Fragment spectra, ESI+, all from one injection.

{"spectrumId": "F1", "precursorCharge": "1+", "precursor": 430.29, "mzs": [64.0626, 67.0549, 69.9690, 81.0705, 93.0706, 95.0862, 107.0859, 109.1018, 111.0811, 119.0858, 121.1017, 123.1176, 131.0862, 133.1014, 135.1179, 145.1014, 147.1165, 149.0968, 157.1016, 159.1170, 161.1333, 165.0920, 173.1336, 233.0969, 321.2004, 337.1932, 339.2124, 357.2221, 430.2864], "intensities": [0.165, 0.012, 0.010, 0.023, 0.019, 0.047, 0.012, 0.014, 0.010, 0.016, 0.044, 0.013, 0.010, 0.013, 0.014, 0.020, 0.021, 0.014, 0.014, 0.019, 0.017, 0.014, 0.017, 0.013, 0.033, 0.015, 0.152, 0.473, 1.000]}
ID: Fragments with one fitting formula: 95.0862 C7H11+. RT 3.3 min.

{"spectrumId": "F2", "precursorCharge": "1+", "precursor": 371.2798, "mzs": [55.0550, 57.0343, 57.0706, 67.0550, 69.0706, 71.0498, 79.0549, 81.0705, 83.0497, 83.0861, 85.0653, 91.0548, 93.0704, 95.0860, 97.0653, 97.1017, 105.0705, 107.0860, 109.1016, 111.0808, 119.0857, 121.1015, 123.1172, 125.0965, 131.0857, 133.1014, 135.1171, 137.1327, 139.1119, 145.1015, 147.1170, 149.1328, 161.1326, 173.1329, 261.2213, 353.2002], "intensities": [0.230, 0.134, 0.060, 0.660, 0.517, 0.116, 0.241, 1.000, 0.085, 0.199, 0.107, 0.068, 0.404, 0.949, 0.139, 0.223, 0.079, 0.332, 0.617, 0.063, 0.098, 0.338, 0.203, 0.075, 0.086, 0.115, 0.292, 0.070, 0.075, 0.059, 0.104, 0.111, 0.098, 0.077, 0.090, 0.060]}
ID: Fragments with one fitting formula: 109.1016 C8H13+, 107.0860 C8H11+, 95.0860 C7H11+, 93.0704 C7H9+, 81.0705 C6H9+, 79.0549 C6H7+, 69.0706 C5H9+, 67.0550 C5H7+. RT 3.2 min.

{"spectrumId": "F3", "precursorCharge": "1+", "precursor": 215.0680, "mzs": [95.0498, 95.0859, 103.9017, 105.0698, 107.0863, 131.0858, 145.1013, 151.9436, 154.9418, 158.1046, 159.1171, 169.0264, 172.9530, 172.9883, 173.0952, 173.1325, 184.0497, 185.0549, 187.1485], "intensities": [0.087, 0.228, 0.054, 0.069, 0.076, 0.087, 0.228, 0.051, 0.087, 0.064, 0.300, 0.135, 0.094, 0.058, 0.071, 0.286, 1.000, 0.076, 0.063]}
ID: Fragments with one fitting formula: 131.0858 C10H11+, 107.0863 C8H11+, 105.0698 C8H9+, 95.0859 C7H11+, 95.0498 C6H7O+. RT 3.2 min.

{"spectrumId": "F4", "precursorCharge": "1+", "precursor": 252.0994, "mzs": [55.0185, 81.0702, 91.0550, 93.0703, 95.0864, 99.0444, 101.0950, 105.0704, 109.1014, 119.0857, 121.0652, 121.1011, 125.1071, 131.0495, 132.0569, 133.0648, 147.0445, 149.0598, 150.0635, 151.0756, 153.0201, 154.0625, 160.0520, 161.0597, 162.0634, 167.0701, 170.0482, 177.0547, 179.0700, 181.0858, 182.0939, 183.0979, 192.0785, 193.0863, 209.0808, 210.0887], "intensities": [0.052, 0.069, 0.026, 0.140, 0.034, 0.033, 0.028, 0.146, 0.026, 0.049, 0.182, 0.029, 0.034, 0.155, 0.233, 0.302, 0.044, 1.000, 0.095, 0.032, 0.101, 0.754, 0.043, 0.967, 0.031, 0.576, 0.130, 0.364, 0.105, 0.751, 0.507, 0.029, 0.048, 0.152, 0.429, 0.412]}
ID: Fragments with one fitting formula: 121.0652 C8H9O+, 105.0704 C8H9+, 93.0703 C7H9+, 81.0702 C6H9+, 55.0185 C3H3O+. RT 3.2 min.

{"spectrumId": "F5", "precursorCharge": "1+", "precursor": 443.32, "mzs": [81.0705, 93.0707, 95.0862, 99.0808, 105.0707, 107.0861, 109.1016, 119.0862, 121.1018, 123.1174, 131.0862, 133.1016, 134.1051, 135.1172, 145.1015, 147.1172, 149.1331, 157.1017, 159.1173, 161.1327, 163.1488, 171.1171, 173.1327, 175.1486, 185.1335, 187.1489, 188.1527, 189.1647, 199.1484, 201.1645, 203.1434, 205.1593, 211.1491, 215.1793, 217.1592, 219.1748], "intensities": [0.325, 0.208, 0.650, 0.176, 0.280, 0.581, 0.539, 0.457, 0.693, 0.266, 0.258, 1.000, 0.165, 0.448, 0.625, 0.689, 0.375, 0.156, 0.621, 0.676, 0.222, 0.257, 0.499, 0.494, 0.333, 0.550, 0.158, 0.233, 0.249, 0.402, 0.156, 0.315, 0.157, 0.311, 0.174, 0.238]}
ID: Fragments with one fitting formula: 171.1171 C13H15+, 131.0862 C10H11+, 119.0862 C9H11+, 109.1016 C8H13+, 107.0861 C8H11+, 105.0707 C8H9+, 95.0862 C7H11+, 81.0705 C6H9+. RT 3.3 min.

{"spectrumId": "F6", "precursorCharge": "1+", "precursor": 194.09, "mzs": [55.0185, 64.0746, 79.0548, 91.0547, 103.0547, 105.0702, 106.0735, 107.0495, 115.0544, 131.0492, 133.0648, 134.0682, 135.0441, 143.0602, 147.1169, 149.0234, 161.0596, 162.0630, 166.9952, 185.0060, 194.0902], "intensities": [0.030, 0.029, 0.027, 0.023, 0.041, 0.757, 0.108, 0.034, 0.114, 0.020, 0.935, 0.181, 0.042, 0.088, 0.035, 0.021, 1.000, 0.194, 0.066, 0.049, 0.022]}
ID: Ion C11H13O3+, likely [M+H-H2O]+ of C11H14O4; structure open. Likely class: Phenols. What was isolated is the M+1 isotope of that ion. Confidence 0.91. RT 3.2 min.

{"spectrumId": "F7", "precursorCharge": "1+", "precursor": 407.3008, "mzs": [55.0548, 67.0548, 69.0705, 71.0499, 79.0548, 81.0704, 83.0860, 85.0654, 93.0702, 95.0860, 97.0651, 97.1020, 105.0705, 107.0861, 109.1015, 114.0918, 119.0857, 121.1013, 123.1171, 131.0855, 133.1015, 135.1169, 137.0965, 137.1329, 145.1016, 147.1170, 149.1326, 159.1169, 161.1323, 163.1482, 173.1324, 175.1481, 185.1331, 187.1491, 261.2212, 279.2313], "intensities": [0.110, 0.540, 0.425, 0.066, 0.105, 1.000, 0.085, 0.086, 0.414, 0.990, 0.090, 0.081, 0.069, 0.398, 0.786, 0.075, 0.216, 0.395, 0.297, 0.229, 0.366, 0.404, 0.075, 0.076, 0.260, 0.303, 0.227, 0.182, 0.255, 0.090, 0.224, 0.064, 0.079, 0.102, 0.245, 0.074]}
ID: Fragments with one fitting formula: 131.0855 C10H11+, 109.1015 C8H13+, 107.0861 C8H11+, 95.0860 C7H11+, 93.0702 C7H9+, 81.0704 C6H9+, 69.0705 C5H9+, 67.0548 C5H7+. RT 3.2 min.

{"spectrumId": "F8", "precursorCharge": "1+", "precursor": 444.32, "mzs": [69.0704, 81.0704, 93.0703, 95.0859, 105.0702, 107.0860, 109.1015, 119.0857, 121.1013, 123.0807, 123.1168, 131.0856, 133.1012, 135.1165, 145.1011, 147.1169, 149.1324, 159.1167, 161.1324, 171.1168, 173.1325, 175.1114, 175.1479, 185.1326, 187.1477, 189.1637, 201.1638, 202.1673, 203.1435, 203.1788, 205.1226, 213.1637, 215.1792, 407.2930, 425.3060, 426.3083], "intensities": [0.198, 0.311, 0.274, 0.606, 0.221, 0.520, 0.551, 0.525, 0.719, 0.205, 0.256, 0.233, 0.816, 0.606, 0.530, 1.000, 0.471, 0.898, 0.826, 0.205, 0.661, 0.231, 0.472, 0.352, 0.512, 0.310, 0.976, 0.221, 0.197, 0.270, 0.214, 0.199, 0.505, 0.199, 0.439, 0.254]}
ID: Tentative composition C28H43O4+. What was isolated is the M+1 isotope of that ion. Confidence 0.79. RT 3.3 min.

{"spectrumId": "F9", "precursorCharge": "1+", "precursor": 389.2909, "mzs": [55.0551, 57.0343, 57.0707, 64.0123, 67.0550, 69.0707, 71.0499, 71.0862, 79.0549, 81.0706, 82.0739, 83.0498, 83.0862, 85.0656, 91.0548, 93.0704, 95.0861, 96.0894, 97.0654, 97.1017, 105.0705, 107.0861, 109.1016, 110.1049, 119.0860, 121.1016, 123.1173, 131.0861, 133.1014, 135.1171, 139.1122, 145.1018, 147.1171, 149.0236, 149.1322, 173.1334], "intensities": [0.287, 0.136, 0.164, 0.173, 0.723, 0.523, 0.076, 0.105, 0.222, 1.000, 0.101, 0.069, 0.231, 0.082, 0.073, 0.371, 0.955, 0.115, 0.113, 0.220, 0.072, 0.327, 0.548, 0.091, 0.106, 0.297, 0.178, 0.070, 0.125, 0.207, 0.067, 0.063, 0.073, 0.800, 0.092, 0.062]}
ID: Fragments with one fitting formula: 109.1016 C8H13+, 107.0861 C8H11+, 95.0861 C7H11+, 93.0704 C7H9+, 81.0706 C6H9+, 69.0707 C5H9+, 67.0550 C5H7+, 55.0551 C4H7+. RT 3.3 min.

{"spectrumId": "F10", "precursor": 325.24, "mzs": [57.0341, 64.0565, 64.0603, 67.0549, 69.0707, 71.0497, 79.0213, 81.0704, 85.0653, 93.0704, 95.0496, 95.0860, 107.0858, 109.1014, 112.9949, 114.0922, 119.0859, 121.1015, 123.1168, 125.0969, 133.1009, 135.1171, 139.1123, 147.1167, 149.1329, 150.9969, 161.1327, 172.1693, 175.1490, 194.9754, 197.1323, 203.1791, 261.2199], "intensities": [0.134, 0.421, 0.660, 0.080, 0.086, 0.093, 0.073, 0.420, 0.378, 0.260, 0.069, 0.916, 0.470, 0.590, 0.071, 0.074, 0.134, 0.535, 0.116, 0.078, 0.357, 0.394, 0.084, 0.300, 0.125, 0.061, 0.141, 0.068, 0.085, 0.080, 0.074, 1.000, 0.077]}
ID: Fragments with one fitting formula: 119.0859 C9H11+, 109.1014 C8H13+, 107.0858 C8H11+, 95.0860 C7H11+, 93.0704 C7H9+, 85.0653 C5H9O+, 81.0704 C6H9+, 57.0341 C3H5O+. RT 3.3 min.

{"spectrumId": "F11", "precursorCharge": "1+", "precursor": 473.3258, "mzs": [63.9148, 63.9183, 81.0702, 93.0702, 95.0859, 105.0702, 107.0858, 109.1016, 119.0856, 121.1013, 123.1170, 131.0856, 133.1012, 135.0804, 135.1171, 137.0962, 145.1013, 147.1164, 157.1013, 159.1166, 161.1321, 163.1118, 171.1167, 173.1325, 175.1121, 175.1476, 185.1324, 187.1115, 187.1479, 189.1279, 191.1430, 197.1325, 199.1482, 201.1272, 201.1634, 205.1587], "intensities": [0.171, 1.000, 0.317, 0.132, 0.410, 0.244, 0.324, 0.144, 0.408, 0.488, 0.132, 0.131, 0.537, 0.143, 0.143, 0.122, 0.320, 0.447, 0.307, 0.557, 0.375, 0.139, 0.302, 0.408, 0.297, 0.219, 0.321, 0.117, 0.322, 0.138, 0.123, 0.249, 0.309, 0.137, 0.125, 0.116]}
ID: Fragments with one fitting formula: 171.1167 C13H15+, 157.1013 C12H13+, 119.0856 C9H11+, 109.1016 C8H13+, 107.0858 C8H11+, 105.0702 C8H9+, 95.0859 C7H11+, 81.0702 C6H9+. RT 3.2 min.

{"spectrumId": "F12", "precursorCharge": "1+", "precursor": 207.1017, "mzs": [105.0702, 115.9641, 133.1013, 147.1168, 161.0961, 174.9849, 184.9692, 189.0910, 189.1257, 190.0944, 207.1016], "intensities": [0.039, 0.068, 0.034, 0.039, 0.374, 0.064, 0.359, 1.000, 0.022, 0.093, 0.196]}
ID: No annotation. RT 3.1 min.

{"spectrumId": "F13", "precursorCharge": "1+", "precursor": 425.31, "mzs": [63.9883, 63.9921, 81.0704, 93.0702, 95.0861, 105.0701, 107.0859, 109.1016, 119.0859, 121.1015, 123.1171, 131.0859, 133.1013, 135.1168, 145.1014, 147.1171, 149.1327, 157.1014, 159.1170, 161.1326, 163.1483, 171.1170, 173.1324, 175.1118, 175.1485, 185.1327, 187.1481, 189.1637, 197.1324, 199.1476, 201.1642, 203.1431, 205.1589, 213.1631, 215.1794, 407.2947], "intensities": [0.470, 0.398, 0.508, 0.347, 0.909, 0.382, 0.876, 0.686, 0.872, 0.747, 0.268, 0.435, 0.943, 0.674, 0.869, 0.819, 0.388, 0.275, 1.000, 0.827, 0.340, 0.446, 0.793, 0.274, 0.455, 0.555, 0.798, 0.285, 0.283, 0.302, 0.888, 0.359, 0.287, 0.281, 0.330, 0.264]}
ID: Fragments with one fitting formula: 171.1170 C13H15+, 131.0859 C10H11+, 119.0859 C9H11+, 109.1016 C8H13+, 107.0859 C8H11+, 105.0701 C8H9+, 95.0861 C7H11+, 81.0704 C6H9+. RT 3.3 min.

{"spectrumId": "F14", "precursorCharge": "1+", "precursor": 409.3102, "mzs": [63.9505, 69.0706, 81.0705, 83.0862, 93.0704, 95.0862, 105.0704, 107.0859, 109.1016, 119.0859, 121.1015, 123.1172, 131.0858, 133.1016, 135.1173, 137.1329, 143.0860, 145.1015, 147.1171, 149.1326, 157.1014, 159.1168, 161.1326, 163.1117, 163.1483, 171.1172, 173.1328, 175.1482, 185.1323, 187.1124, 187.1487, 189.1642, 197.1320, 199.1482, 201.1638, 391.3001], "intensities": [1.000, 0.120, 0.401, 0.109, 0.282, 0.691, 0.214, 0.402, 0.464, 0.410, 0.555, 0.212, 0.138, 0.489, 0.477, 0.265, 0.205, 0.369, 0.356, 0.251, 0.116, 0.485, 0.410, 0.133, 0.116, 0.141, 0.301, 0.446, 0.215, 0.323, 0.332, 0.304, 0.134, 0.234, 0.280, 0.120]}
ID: Fragments with one fitting formula: 137.1329 C10H17+, 119.0859 C9H11+, 109.1016 C8H13+, 107.0859 C8H11+, 105.0704 C8H9+, 95.0862 C7H11+, 93.0704 C7H9+, 81.0705 C6H9+. RT 3.4 min.

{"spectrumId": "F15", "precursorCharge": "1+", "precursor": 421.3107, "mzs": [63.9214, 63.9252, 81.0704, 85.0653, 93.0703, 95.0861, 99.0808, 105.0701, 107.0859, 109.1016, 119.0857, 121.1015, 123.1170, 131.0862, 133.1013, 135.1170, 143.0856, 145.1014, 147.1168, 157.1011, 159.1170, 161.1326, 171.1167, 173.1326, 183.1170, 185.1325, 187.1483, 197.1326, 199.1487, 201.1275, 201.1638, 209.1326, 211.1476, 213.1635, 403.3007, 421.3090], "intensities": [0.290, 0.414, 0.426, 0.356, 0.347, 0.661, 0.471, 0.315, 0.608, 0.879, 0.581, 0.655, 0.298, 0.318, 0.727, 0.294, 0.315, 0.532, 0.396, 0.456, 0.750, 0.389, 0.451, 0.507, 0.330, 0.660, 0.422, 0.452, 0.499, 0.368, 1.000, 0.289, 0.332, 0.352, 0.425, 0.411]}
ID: Fragments with one fitting formula: 171.1167 C13H15+, 157.1011 C12H13+, 119.0857 C9H11+, 109.1016 C8H13+, 107.0859 C8H11+, 99.0808 C6H11O+, 95.0861 C7H11+, 81.0704 C6H9+. RT 3.4 min.

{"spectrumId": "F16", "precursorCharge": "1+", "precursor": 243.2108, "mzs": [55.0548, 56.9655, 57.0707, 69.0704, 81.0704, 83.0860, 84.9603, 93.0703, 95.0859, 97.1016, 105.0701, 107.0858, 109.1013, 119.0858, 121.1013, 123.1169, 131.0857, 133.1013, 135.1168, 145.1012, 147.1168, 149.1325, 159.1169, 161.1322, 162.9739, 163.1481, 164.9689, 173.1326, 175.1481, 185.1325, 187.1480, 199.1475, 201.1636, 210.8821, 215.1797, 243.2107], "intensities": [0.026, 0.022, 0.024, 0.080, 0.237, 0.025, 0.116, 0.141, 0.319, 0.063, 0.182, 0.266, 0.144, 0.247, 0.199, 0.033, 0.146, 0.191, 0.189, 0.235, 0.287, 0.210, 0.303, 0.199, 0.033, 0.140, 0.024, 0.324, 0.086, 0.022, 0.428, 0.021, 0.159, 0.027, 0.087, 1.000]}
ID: Fragments with one fitting formula: 131.0857 C10H11+, 119.0858 C9H11+, 109.1013 C8H13+, 107.0858 C8H11+, 105.0701 C8H9+, 95.0859 C7H11+, 93.0703 C7H9+, 81.0704 C6H9+. RT 3.2 min.

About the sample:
Species: Euphorbiaceae
MS platform: Q-Exactive Plus
Preparation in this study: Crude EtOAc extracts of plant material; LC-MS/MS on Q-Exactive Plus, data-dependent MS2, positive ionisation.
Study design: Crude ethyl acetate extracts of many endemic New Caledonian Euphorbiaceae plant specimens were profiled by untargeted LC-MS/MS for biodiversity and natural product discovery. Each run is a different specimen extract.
Extract: ethyl acetate
Material: plant crude extract
Setting: New Caledonia
Method: Q-Exactive Plus, ddMS2, positive mode
Project: New Caledonian Euphorbiaceae part2
Accession: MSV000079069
